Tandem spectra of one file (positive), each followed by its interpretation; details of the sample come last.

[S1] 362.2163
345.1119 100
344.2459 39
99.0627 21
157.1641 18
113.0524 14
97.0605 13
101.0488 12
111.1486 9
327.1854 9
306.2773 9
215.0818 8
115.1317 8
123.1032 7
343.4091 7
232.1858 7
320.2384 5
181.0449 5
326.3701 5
The ion is C17H32NO7+. A better scan would help confirm this. Eluted at 7.4 min.

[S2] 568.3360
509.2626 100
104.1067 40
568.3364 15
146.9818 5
Losses from the precursor: C3H9N to 509.2626. C28H52NNaO7P+; most likely C28H52NO7P as [M+Na]+. No structure assigned. Likely class: Glycerophospholipids. Estimated probability 0.92. Eluted at 7.4 min.

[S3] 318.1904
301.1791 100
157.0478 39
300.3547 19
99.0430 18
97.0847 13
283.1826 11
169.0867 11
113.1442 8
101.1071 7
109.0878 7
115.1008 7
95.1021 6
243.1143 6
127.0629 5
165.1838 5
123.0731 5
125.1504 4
The ion is C15H28NO6+. A better scan would help confirm this. Eluted at 7.4 min.

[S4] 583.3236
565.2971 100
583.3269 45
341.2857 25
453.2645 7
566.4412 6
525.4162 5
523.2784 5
Tentative composition C32H48NaO8+. A better scan would help confirm this. Some main peaks are unassigned, so the spectrum may be mixed. Eluted at 7.4 min.

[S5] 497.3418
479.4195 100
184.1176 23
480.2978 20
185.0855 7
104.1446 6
Tentative composition C24H51NO7P+. The selected precursor is its M+1 isotope peak. Eluted at 7.5 min.

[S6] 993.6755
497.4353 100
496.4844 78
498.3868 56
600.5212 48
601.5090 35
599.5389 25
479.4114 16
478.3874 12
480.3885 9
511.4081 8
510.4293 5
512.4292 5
Tentative composition C48H101N2O14P2+. The selected precursor is its M+2 isotope peak. Estimated probability 0.83. Eluted at 7.6 min.

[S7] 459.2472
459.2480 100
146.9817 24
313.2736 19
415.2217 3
Fragment formulas: 415.2217 C19H37NaO6P+, 313.2736 C19H37O3+, 146.9817 C2H5NaO4P+. [M+Na]+ of C21H41O7P; a weak lead is C=COP(=O)(O)OCC(O)COC(=O)CCCCCCCCCCCCCCC or something close to it. Likely class: Glycerophospholipids. Estimated probability 0.51. Eluted at 7.6 min.
Chance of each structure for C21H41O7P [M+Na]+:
0.25 C=COP(=O)(O)OCC(O)COC(=O)CCCCCCCCCCCCCCC
0.10 CCCCCCCCCCCCCCCC(=O)OCC(O)COP1(=O)OCCO1 (in silico)
0.65 other

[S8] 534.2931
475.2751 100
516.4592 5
The ion is C24H50KNO7P+. A better scan would help confirm this. Some main peaks are unassigned, so the spectrum may be mixed. Eluted at 7.7 min.

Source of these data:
Instrument: LTQ Velos ETD
Run type: pooled QC
Method: LC-MS/MS lipidomics positive mode
Data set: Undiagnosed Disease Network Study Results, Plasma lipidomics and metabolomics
